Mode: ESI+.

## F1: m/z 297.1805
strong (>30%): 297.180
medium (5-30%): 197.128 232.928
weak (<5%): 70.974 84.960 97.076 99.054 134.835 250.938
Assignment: Best ion formula, uncertain: C15H25N2O4+. A better scan would help confirm this. Observed at 125 s.

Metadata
Organism: Rattus norvegicus
MS platform: Q Exactive
Material: cecum
Extract: 50% MeOH
Setting: site NY
Method: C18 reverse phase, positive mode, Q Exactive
Title: CMI - SEED - Cecum Metabolomics
